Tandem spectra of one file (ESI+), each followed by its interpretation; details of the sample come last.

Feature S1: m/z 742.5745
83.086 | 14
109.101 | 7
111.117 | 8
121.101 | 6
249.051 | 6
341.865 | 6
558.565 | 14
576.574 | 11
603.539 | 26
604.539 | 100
Best ion formula, uncertain: C42H81NO7P+. RT = 15.3 min CE 30.

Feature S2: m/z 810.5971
86.096 | 32 [C5H12N+]
94.911 | 3
109.101 | 3
123.117 | 4
146.982 | 95 [C2H5NaO4P+]
184.073 | 28
218.904 | 3
530.648 | 3
597.683 | 3
605.548 | 26
606.552 | 4
627.531 | 46 [C39H72NaO4+]
628.563 | 100
641.270 | 3
751.523 | 29 [C41H77NaO8P+ loss of C3H9N]
752.555 | 70 [C41H80NNaO7P+ loss of C3H6O]
810.591 | 26 [precursor]
Ion formula C44H86NNaO8P+; adduct and structure open. This scan alone may not settle the call. Confidence 0.93. RT = 15.3 min CE 30.

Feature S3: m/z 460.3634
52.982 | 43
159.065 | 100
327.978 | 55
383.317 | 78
Best ion formula, uncertain: C25H50NO6+. RT = 15.3 min CE 30.

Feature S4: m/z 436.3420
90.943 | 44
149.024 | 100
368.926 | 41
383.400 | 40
Ion formula C26H46NO4+; adduct and structure open. This scan alone may not settle the call. Much of the strong signal is not assigned to this ion. RT = 15.3 min CE 30.

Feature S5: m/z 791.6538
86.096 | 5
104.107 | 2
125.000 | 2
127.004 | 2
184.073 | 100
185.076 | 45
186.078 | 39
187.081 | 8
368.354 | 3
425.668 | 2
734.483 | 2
Likely the lipid PC O-36:2 (C44H86NO7P, [M+NH4]+). The selected precursor is its M+2 isotope peak. Confidence 0.71. RT = 15.3 min CE 30.

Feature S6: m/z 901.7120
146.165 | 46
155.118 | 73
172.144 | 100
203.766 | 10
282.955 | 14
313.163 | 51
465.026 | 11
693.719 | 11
Low-mass fragments fit 172.144 C8H18N3O+, 146.165 C7H20N3+. RT = 15.3 min CE 30.

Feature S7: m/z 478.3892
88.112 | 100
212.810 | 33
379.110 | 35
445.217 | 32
Best ion formula, uncertain: C29H52NO4+. Much of the strong signal is not assigned to this ion. RT = 15.3 min CE 30.

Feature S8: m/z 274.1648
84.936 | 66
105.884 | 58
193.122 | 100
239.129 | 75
Ion formula C13H24NO5+; adduct and structure open. This scan alone may not settle the call. RT = 15.3 min CE 30.

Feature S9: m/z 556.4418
89.060 | 92 [C4H9O2+]
106.953 | 43
133.086 | 100 [C6H13O3+]
226.854 | 44
533.565 | 46
Ion C28H62NO9+, likely [M+NH4]+ of C28H58O9; structure open. Likely class: Organooxygen compounds. Confidence 0.73. RT = 15.3 min CE 30.
Possible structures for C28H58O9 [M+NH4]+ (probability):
Octaethylene glycol monododecyl ether, CCCCCCCCCCCCOCCOCCOCCOCCOCCOCCOCCOCCO 0.30
CCCCCCOCCOCCOCCOCCOCCOCCOCCOCCOCCCCCC 0.07
CCCCCCCOCCOCCOCCOCCOCCOCCOCCOCCOCCCCC 0.07
other 0.56

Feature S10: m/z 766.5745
85.102 | 48 [C6H13+]
95.085 | 34 [C7H11+]
176.931 | 28
184.074 | 65 [C5H15NO4P+]
361.272 | 70 [C23H37O3+]
363.289 | 100 [C23H39O3+]
404.292 | 29 [C21H43NO4P+]
625.551 | 81
Best ion formula, uncertain: C44H81NO7P+. Confidence 0.89. RT = 15.3 min CE 30.

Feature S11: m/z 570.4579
62.887 | 26
89.060 | 92 [C4H9O2+]
124.077 | 23
133.086 | 100 [C6H13O3+]
172.945 | 24
177.112 | 40 [C8H17O4+]
374.398 | 21
436.935 | 20
Ion C29H64NO9+, likely [M+NH4]+ of C29H60O9; structure open. Likely class: Organooxygen compounds. Confidence 0.89. RT = 15.3 min CE 30.
Possible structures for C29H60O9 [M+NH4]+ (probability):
CCCCCCCCCCCCCOCCOCCOCCOCCOCCOCCOCCOCCO 0.30
CC(C)CCCCCCCCCCOCCOCCOCCOCCOCCOCCOCCOCCO 0.05
CCCCCCCCCCCCOCC(C)OCCOCCOCCOCCOCCOCCOCCO 0.04
other 0.61

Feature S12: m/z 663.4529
78.080 | 4
439.203 | 23 [C26H32O4P+]
495.266 | 100 [C30H40O4P+]
496.273 | 7
551.328 | 59 [C34H48O4P+]
607.395 | 20
663.459 | 8 [precursor]
Likely Tris(2,4-di-tert-butylphenyl)phosphate, CC(C)(C)c1ccc(OP(=O)(Oc2ccc(C(C)(C)C)cc2C(C)(C)C)Oc2ccc(C(C)(C)C)cc2C(C)(C)C)c(C(C)(C)C)c1 (C42H63O4P, [M+H]+). Confidence 0.82. RT = 15.3 min CE 30.
Possible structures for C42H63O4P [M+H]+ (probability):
Tris(2,4-di-tert-butylphenyl)phosphate, CC(C)(C)c1ccc(OP(=O)(Oc2ccc(C(C)(C)C)cc2C(C)(C)C)Oc2ccc(C(C)(C)C)cc2C(C)(C)C)c(C(C)(C)C)c1 0.82
other 0.18

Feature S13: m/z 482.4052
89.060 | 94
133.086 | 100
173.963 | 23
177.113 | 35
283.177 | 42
[M+NH4]+ of C25H52O7; a weak lead is CCCCCCCCCCCCCOCCOCCOCCOCCOCCOCCO or something close to it. Confidence 0.52. RT = 15.3 min CE 30.
Possible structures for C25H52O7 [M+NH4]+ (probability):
CCCCCCCCCCCCCOCCOCCOCCOCCOCCOCCO 0.45
other 0.55

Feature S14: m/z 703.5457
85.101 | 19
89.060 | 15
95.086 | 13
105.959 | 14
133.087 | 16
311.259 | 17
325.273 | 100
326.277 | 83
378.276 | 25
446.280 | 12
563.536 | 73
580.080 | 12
Best ion formula, uncertain: C39H77NO7P+. Likely class: Glycerophospholipids. The selected precursor is its M+1 isotope peak. Confidence 0.84. RT = 15.3 min CE 30.

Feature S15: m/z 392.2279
54.077 | 5
57.070 | 11 [C4H9+]
71.085 | 18 [C5H11+]
136.182 | 5
149.023 | 100 [C8H5O3+]
150.027 | 40
167.034 | 7 [C8H7O4+]
Best ion formula, uncertain: C18H34NO8+. The call may need more than this one scan. Confidence 0.73. The spectrum may be mixed. RT = 15.3 min CE 30.

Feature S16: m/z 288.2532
88.076 | 52 [C4H10NO+]
106.086 | 100 [C4H12NO2+]
145.087 | 24
177.060 | 28
[M+H]+ of C16H33NO3; a weak lead is Lauryl diethanolamide, CCCCCCCCCCCC(=O)N(CCO)CCO or something close to it. Confidence 0.50. RT = 15.3 min CE 30.
Possible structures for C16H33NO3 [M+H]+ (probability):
Lauryl diethanolamide, CCCCCCCCCCCC(=O)N(CCO)CCO 0.32
other 0.68

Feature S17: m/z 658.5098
89.059 | 100 [C4H9O2+]
133.086 | 70 [C6H13O3+]
207.089 | 21 [C11H13NO3+•]
528.821 | 24
Best ion formula, uncertain: C33H72NO11+. Confidence 0.72. RT = 15.3 min CE 30.

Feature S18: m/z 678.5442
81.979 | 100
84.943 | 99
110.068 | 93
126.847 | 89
Reads as inorganic or metal-containing ion. Confidence 0.65. RT = 15.3 min CE 30.

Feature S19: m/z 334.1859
85.086 | 64
101.060 | 100 [C5H9O2+]
113.059 | 72 [C6H9O2+]
266.777 | 72
Ion formula C15H28NO7+; adduct and structure open. This scan alone may not settle the call. Confidence 0.95. RT = 15.3 min CE 30.

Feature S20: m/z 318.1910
50.016 | 39
65.891 | 46
97.064 | 59 [C6H9O+]
99.044 | 100 [C5H7O2+]
101.060 | 50 [C5H9O2+]
115.075 | 74 [C6H11O2+]
151.156 | 39
156.846 | 44
Ion formula C15H28NO6+; adduct and structure open. This scan alone may not settle the call. Confidence 0.92. RT = 15.3 min CE 30.

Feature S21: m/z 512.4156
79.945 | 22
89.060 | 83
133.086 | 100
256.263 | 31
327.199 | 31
Low-mass fragments fit 133.086 C6H13O3+, 89.060 C4H9O2+. Commonly read as 133.086 (polyethylene glycol unit), 89.060 (polyethylene glycol unit), though other structures fit. RT = 15.3 min CE 30.

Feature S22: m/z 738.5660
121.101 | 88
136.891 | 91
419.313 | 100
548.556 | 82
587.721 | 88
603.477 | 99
Ion formula C46H76NO6+; adduct and structure open. This scan alone may not settle the call. RT = 15.3 min CE 30.

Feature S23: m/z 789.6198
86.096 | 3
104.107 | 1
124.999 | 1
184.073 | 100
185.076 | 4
[M+H]+ of PC 36:1, C44H86NO8P. The selected precursor is its M+1 isotope peak. Confidence 0.92. The spectrum may be mixed. RT = 15.4 min CE 30.

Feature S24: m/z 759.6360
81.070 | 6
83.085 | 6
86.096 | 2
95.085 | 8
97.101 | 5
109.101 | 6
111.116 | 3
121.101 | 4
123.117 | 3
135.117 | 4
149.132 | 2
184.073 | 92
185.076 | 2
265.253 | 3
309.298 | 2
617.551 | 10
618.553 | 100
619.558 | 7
Best ion formula, uncertain: C43H88N2O6P+. The spectrum may be mixed. RT = 15.4 min CE 30.

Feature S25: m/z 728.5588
81.070 | 15 [C6H9+]
83.085 | 10 [C6H11+]
93.070 | 6 [C7H9+]
95.085 | 20 [C7H11+]
97.101 | 14 [C7H13+]
109.101 | 12 [C8H13+]
121.101 | 8 [C9H13+]
123.117 | 7 [C9H15+]
135.116 | 9 [C10H15+]
294.315 | 8 [C20H40N+]
325.275 | 19
337.274 | 100 [C21H37O3+]
338.276 | 9
339.289 | 70 [C21H39O3+]
340.294 | 6
351.289 | 13 [C22H39O3+]
390.279 | 11 [C27H36NO+]
392.293 | 20 [C27H38NO+]
Ion C41H79NO7P+, likely [M+H]+ of C41H78NO7P; structure open. Confidence 0.94. RT = 15.4 min CE 30.

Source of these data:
Sample origin: Caenorhabditis elegans
Mass spectrometer: Thermo Orbitrap ID-X Tribrid
Medium: NGM plates with OP50, 51 mM NaCl
Method: positive mode lipidomics, C18
Genotype: wild type
Material: whole worms (day 1 adults)
Time: day 1 adult
Sample: sample source: C.Elegans tissue
Title: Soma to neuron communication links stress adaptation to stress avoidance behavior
